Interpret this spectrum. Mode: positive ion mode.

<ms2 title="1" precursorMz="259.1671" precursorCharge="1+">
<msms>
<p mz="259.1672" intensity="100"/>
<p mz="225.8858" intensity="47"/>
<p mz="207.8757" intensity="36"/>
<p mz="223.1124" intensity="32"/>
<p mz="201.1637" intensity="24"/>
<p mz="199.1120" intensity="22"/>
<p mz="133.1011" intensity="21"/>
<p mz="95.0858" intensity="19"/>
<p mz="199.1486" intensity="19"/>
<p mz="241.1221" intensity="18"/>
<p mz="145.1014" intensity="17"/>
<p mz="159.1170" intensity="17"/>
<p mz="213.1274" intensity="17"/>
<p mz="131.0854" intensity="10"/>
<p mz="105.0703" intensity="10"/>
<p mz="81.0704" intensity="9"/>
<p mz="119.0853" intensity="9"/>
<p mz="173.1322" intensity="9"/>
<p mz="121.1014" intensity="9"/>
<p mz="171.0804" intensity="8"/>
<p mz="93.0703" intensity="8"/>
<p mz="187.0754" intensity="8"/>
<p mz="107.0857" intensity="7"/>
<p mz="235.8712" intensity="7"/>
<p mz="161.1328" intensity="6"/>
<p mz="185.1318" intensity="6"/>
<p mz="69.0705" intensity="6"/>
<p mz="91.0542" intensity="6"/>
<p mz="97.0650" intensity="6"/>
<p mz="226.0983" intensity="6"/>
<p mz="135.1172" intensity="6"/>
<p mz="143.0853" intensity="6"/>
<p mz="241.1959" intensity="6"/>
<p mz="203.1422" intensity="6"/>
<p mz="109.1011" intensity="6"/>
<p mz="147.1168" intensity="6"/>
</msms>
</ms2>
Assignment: Fragments with one fitting formula: 173.1322 C13H17+, 143.0853 C11H11+, 119.0853 C9H11+, 109.1011 C8H13+, 107.0857 C8H11+, 105.0703 C8H9+, 97.0650 C6H9O+, 95.0858 C7H11+, 93.0703 C7H9+, 91.0542 C7H7+, 81.0704 C6H9+, 69.0705 C5H9+. It comes off at 4.8 min.

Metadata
Organism or sample type: Euphorbiaceae
MS platform: Q-Exactive Plus
Preparation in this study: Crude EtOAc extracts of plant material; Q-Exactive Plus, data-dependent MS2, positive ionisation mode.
Extract: ethyl acetate
Material: plant crude extract
Method: Q-Exactive Plus, ddMS2, positive mode
Setting: New Caledonia
Project: New Caledonian Euphorbiaceae part1
